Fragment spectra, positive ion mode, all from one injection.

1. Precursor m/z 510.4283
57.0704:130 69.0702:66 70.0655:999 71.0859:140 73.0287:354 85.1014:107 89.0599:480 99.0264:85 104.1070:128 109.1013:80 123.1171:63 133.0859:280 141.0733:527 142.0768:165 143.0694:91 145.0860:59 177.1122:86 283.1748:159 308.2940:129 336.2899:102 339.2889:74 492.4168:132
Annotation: Likely formula C29H55N3O4 ([M+H]+, ion C29H56N3O4+). A better scan would help confirm this. (p = 0.80). Elutes at 5.7 min.
Peak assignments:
- m/z 57.0704 C4H9+
- m/z 69.0702 C5H9+
- m/z 70.0655 C4H8N+
- m/z 71.0859 C5H11+
- m/z 73.0287 C3H5O2+
- m/z 85.1014 C6H13+
- m/z 104.1070 C5H14NO+
- m/z 109.1013 C8H13+
- m/z 123.1171 C9H15+
- m/z 145.0860 C7H13O3+
- m/z 308.2940 C20H38NO+
- m/z 336.2899 C21H38NO2+
- m/z 339.2889 C21H39O3+
- m/z 492.4168 C29H54N3O3+ loss of H2O

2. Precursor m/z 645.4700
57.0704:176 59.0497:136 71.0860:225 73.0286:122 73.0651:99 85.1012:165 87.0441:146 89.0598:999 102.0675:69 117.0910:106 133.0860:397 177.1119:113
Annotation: Low-mass fragments fit 89.0598 C4H9O2+, 87.0441 C4H7O2+, 85.1012 C6H13+, 73.0286 C3H5O2+, 71.0860 C5H11+, 59.0497 C3H7O+, 57.0704 C4H9+. Elutes at 5.8 min.

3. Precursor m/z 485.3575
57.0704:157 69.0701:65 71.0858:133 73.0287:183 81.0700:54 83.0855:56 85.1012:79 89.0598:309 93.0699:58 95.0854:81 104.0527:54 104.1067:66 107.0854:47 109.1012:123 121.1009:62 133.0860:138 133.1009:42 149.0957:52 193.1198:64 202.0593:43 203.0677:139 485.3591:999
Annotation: Low-mass fragments fit 133.1009 C10H13+, 121.1009 C9H13+, 109.1012 C8H13+, 107.0854 C8H11+, 104.1067 C5H14NO+, 95.0854 C7H11+, 93.0699 C7H9+, 89.0598 C4H9O2+, 85.1012 C6H13+, 83.0855 C6H11+, 81.0700 C6H9+, 73.0287 C3H5O2+, 71.0858 C5H11+, 69.0701 C5H9+, 57.0704 C4H9+. Ranked ion formulas (unconfirmed): C26H49N2O6+ (score 0.27, explains 96%). Elutes at 5.6 min.

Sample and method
Sample origin: Rattus norvegicus
Instrument: Q Exactive
Run details: material: feces
Project: ONR RatStudy
